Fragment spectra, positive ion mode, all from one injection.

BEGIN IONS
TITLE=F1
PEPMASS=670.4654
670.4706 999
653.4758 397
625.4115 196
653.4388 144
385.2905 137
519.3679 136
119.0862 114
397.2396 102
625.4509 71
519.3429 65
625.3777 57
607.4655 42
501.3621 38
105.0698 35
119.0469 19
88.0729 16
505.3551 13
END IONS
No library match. No formula scored well. Losses from the precursor: NH3 to 653.4388, C2H7N to 625.4115. Fragments with one fitting formula: 119.0862 C9H11+, 105.0698 C8H9+. Observed at 4.9 min.

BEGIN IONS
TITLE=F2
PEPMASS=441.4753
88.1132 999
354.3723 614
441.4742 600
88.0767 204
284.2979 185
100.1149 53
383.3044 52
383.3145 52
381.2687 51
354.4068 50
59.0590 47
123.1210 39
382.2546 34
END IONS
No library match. Candidate ion formulas, none certain: C28H61N2O+ 0.28. Fragments with one fitting formula: 88.1132 C5H14N+, 88.0767 C4H10NO+. Observed at 5.0 min.

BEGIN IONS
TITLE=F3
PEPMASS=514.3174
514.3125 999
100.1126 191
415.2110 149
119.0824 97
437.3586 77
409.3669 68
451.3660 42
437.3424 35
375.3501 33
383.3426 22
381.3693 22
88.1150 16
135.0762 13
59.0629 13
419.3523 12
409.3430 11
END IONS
Tentative composition C30H44NO6+. A better scan would help confirm this. Observed at 5.0 min.

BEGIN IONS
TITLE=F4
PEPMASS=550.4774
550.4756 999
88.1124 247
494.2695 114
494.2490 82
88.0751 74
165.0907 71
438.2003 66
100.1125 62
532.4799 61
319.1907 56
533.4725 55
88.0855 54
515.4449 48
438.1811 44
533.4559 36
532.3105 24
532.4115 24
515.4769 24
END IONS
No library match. No formula scored well. Fragments with one fitting formula: 100.1125 C6H14N+, 88.1124 C5H14N+, 88.0751 C4H10NO+. Observed at 5.0 min.

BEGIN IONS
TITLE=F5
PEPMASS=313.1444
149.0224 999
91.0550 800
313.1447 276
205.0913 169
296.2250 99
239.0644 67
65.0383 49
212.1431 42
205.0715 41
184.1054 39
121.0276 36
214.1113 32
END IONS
[M+H]+ of C19H20O4; probably Benzyl butyl phthalate, CCCCOC(=O)c1ccccc1C(=O)OCc1ccccc1 or a near isomer. Likely class: Benzene and substituted derivatives. Estimated probability 0.81. Observed at 5.0 min.
Candidates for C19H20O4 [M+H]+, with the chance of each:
Benzyl butyl phthalate, CCCCOC(=O)c1ccccc1C(=O)OCc1ccccc1 45%
something else 55%
Peaks:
65.0383 = C5H5+
91.0550 = C7H7+
149.0224 = C8H5O3+
313.1447 = C19H21O4+ (precursor)

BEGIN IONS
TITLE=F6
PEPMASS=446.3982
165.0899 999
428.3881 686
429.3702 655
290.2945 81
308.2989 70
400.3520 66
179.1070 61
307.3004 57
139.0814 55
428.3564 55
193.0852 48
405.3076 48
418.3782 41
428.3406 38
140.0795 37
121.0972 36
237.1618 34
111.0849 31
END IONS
Tentative composition C29H52NO2+. Another ion of the same compound would help confirm this. Estimated probability 0.85. Observed at 5.0 min.
Peaks:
165.0899 = C10H13O2+
179.1070 = C11H15O2+
307.3004 = C21H39O+
428.3881 = C29H50NO+ loss of H2O
429.3702 = C29H49O2+ loss of NH3

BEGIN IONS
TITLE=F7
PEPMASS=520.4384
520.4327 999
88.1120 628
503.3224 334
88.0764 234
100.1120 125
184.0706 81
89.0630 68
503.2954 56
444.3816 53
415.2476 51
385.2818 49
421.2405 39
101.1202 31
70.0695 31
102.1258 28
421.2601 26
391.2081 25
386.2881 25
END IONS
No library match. No formula scored well. Fragments with one fitting formula: 100.1120 C6H14N+, 88.1120 C5H14N+, 88.0764 C4H10NO+. Observed at 5.0 min.

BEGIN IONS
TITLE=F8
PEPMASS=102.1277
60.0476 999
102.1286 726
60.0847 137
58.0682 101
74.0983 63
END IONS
Tentative composition C6H16N+. Observed at 5.0 min.

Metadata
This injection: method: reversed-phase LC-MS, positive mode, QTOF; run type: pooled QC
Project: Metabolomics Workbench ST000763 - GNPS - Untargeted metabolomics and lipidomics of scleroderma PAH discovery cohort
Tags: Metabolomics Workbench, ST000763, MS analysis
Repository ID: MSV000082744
